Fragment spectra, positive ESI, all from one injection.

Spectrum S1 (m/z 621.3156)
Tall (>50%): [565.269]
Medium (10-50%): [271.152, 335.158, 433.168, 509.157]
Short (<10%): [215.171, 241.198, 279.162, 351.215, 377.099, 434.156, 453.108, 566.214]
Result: The ion is C33H51O7P2+. A better scan would help confirm this. Much of the strong signal is not assigned to this ion. Retention time: 1893 s.

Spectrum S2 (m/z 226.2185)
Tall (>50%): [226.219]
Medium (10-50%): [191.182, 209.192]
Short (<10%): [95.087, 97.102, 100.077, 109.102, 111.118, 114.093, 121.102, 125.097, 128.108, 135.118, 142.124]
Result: Tentatively the lipid FA 14:1 amide (C14H27NO, [M+H]+). (p = 0.56). Retention time: 1881 s.
Fragment ions: 95.087 C7H11+; 97.102 C7H13+; 100.077 C5H10NO+; 109.102 C8H13+; 111.118 C8H15+; 114.093 C6H12NO+; 121.102 C9H13+; 125.097 C8H13O+; 128.108 C7H14NO+; 142.124 C8H16NO+; 191.182 C14H23+; 209.192 C14H25O+; 226.219 C14H28NO+ precursor

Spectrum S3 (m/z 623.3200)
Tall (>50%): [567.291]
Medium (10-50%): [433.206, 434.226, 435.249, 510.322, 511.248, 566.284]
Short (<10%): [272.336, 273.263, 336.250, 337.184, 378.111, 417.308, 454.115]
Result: Tentative composition C33H51O7P2+. What was isolated is the M+2 isotope of that ion. Retention time: 1852 s.

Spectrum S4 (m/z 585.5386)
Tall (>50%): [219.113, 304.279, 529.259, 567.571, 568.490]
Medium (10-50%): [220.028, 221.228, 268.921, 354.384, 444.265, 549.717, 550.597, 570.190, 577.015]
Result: Tentative composition C36H70N2NaO2+. Another ion of the same compound would help confirm this. Retention time: 2010 s.

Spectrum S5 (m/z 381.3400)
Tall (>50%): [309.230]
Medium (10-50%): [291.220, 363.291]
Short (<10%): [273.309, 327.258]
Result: The ion is C24H45O3+. A better scan would help confirm this. Much of the strong signal is not assigned to this ion. Retention time: 1937 s.

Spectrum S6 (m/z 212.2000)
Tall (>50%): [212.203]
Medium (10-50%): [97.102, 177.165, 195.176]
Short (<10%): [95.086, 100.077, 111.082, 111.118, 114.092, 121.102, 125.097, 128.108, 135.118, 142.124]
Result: Likely formula C13H25NO ([M+H]+, ion C13H26NO+). (p = 0.86). Retention time: 1822 s.
Fragment ions: 95.086 C7H11+; 97.102 C7H13+; 100.077 C5H10NO+; 111.082 C7H11O+; 111.118 C8H15+; 114.092 C6H12NO+; 125.097 C8H13O+; 128.108 C7H14NO+; 135.118 C10H15+; 142.124 C8H16NO+; 177.165 C13H21+; 195.176 C13H23O+; 212.203 C13H26NO+ precursor

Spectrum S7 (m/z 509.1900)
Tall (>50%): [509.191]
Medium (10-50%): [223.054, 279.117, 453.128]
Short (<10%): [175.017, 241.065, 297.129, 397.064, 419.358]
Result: Likely metal adduct ion. (p = 0.66). Retention time: 1942 s.

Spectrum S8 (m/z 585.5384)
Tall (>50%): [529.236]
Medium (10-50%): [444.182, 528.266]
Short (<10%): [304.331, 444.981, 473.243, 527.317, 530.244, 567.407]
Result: Tentative composition C36H70N2NaO2+. Another ion of the same compound would help confirm this. Much of the strong signal is not assigned to this ion. Retention time: 1821 s.

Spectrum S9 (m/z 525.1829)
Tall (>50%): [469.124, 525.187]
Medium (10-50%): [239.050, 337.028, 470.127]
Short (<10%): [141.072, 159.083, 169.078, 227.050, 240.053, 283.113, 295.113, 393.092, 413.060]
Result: Likely formula C25H34O8P2 ([M+H]+, ion C25H35O8P2+). (p = 0.75). Retention time: 1785 s.
Fragment ions: 141.072 C11H9+; 337.028 C11H15O8P2+; 413.060 C17H19O8P2+; 469.124 C21H27O8P2+; 525.187 C25H35O8P2+ precursor
Candidates for C25H34O8P2 [M+H]+, with the chance of each: CC(C)(C)c1ccc(OP2(=O)OCC3(CO2)COP(=O)(Oc2ccc(C(C)(C)C)cc2)OC3)cc1 (in silico) 0.12; CC(C)(C)c1ccccc1OP1(=O)OCC2(CO1)COP(=O)(Oc1ccccc1C(C)(C)C)OC2 (in silico) 0.05; other 0.83

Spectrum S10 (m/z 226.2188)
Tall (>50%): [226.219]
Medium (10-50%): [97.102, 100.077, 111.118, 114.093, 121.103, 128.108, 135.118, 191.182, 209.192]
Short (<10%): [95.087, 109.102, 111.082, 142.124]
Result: Tentatively the lipid FA 14:1 amide (C14H27NO, [M+H]+). (p = 0.56). Retention time: 2011 s.
Fragment ions: 95.087 C7H11+; 97.102 C7H13+; 100.077 C5H10NO+; 109.102 C8H13+; 111.082 C7H11O+; 111.118 C8H15+; 114.093 C6H12NO+; 121.103 C9H13+; 128.108 C7H14NO+; 142.124 C8H16NO+; 191.182 C14H23+; 209.192 C14H25O+; 226.219 C14H28NO+ precursor

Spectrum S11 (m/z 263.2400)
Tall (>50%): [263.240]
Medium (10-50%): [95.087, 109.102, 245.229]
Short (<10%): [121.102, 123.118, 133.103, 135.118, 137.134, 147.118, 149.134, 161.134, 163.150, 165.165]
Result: Likely formula C18H32O2 ([M+H-H2O]+, ion C18H31O+). Likely class: Fatty Acyls. (p = 0.82). Retention time: 1961 s.
Fragment ions: 95.087 C7H11+; 109.102 C8H13+; 121.102 C9H13+; 123.118 C9H15+; 133.103 C10H13+; 135.118 C10H15+; 137.134 C10H17+; 147.118 C11H15+; 149.134 C11H17+; 161.134 C12H17+; 163.150 C12H19+; 165.165 C12H21+; 245.229 C18H29+; 263.240 C18H31O+ precursor

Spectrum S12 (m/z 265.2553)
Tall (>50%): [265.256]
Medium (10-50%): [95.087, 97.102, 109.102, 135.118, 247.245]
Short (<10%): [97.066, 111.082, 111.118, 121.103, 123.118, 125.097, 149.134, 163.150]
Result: Tentative composition C18H33O+. (p = 0.80). Retention time: 1814 s.
Fragment ions: 95.087 C7H11+; 97.066 C6H9O+; 97.102 C7H13+; 109.102 C8H13+; 111.082 C7H11O+; 111.118 C8H15+; 121.103 C9H13+; 123.118 C9H15+; 125.097 C8H13O+; 135.118 C10H15+; 149.134 C11H17+; 163.150 C12H19+; 247.245 C18H31+; 265.256 C18H33O+ precursor

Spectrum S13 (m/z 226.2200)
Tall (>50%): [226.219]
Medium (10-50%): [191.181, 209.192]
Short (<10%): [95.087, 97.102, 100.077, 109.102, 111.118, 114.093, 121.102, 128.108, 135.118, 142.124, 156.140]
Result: Tentatively the lipid FA 14:1 amide (C14H27NO, [M+H]+). (p = 0.56). Retention time: 1820 s.
Fragment ions: 95.087 C7H11+; 97.102 C7H13+; 100.077 C5H10NO+; 109.102 C8H13+; 111.118 C8H15+; 114.093 C6H12NO+; 121.102 C9H13+; 128.108 C7H14NO+; 142.124 C8H16NO+; 156.140 C9H18NO+; 191.181 C14H23+; 209.192 C14H25O+; 226.219 C14H28NO+ precursor

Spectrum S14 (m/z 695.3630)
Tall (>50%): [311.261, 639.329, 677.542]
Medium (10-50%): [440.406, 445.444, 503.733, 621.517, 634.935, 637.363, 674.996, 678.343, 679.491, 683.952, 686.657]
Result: Tentative composition C35H57N2O8P2+. Another ion of the same compound would help confirm this. Retention time: 1780 s.

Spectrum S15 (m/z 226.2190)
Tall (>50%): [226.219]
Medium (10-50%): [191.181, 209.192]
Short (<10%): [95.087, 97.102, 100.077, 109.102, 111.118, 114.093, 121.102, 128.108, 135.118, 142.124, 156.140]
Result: Tentatively the lipid FA 14:1 amide (C14H27NO, [M+H]+). (p = 0.56). Retention time: 1950 s.
Fragment ions: 95.087 C7H11+; 97.102 C7H13+; 100.077 C5H10NO+; 109.102 C8H13+; 111.118 C8H15+; 114.093 C6H12NO+; 121.102 C9H13+; 128.108 C7H14NO+; 142.124 C8H16NO+; 156.140 C9H18NO+; 191.181 C14H23+; 209.192 C14H25O+; 226.219 C14H28NO+ precursor

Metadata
Species: Mus musculus
Acquired on: LTQ Orbitrap Velos
Preparation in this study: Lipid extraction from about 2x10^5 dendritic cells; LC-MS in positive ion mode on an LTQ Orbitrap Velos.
Run details: material: dendritic cells; time: 0 h; method: lipidomics, positive mode, LTQ Orbitrap Velos; treatment: untreated
Study: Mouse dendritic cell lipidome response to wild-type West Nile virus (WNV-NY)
Keywords: omics, proteomics, West Nile virus
Repository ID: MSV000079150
